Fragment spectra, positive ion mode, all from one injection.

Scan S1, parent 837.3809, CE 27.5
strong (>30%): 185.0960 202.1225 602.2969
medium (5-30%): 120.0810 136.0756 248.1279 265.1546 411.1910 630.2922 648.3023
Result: Small ions: 136.0756 C8H10NO+, 120.0810 C8H10N+.

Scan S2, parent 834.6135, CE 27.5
strong (>30%): 71.0862 [C5H11+] 85.1017 [C6H13+] 89.0602 [C4H9O2+] 133.0859 [C6H13O3+]
medium (5-30%): 59.0500 [C3H7O+] 87.0445 [C4H7O2+] 99.1173 [C7H15+] 117.0913 [C6H13O2+] 177.1121 [C8H17O4+] 213.2212 [C14H29O+]
Result: [M+NH4]+ of C41H84O15; a weak lead is CCCCCCCCCCCCCOCCOCCOCCOCCOCCOCCOCCOCCOCCOCCOCCOCCOCCOCCO or something close to it. Class: Organooxygen compounds.
Candidates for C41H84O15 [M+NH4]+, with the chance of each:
- CCCCCCCCCCCCCOCCOCCOCCOCCOCCOCCOCCOCCOCCOCCOCCOCCOCCOCCO (0.15)
- CCCCCCCCCCOCC(C)OCC(C)OCC(C)OCCOCCOCCOCCOCCOCCOCCOCCOCCOCCOCCO (in silico) (0.10)
- not listed (0.75)

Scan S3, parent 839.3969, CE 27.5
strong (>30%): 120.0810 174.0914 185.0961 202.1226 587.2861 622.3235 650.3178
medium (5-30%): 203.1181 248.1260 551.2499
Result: Small ions: 174.0914 C11H12NO+, 120.0810 C8H10N+.

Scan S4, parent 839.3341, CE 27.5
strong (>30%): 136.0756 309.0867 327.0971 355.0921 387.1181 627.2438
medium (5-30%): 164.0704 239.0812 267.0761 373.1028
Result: Small ions: 136.0756 C8H10NO+.

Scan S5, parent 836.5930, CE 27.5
strong (>30%): 71.0862 [C5H11+] 85.1017 [C6H13+] 89.0602 [C4H9O2+] 133.0859 [C6H13O3+]
medium (5-30%): 59.0499 [C3H7O+] 73.0655 [C4H9O+] 87.0445 [C4H7O2+] 103.0757 [C5H11O2+] 131.0704 [C6H11O3+] 177.1121 [C8H17O4+]
Result: [M+NH4]+ of C40H82O16; a weak lead is CCCCCCCCCCOCCOCCOCCOCCOCCOCCOCCOCCOCCOCCOCCOCCOCCOCCOCCO or something close to it.
Candidates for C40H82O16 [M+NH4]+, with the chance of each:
- CCCCCCCCCCOCCOCCOCCOCCOCCOCCOCCOCCOCCOCCOCCOCCOCCOCCOCCO (0.29)
- not listed (0.71)

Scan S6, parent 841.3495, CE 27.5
strong (>30%): 138.0912 [C8H12NO+] 166.0862 [C9H12NO2+] 204.0655 [C11H10NO3+] 263.1176 [C17H15N2O+] 291.1123 297.1231 [C17H17N2O3+] 325.1180 [C18H17N2O4+] 337.1179 490.1969 [C27H28N3O6+] 652.2495
Result: Ion formula probably C41H53N4O15+. Class: Tetrapyrroles and derivatives.

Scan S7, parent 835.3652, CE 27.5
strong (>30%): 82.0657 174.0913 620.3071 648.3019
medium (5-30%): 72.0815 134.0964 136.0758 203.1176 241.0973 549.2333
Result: Small ions: 174.0913 C11H12NO+, 136.0758 C8H10NO+, 134.0964 C9H12N+, 82.0657 C5H8N+.

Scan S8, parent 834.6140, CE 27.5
strong (>30%): 59.0499 [C3H7O+] 71.0863 [C5H11+] 85.1018 [C6H13+] 89.0602 [C4H9O2+] 133.0860 [C6H13O3+]
medium (5-30%): 117.0912 [C6H13O2+] 141.1638 [C10H21+] 177.1121 [C8H17O4+] 199.2056 [C13H27O+] 257.2474 [C16H33O2+]
Result: [M+NH4]+ of C41H84O15; a weak lead is CCCCCCCCCCCCCOCCOCCOCCOCCOCCOCCOCCOCCOCCOCCOCCOCCOCCOCCO or something close to it. Class: Organooxygen compounds.
Candidates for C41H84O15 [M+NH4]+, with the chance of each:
- CCCCCCCCCCCCCOCCOCCOCCOCCOCCOCCOCCOCCOCCOCCOCCOCCOCCOCCO (0.15)
- CCCCCCCCCCOCC(C)OCC(C)OCC(C)OCCOCCOCCOCCOCCOCCOCCOCCOCCOCCOCCO (in silico) (0.10)
- not listed (0.75)

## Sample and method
Source given for the study: Passiflora edulis
Mass spectrometer: Q Exactive
Data set: Reference metabolome of Passiflora edulis, several tissues, redundant spectra removed
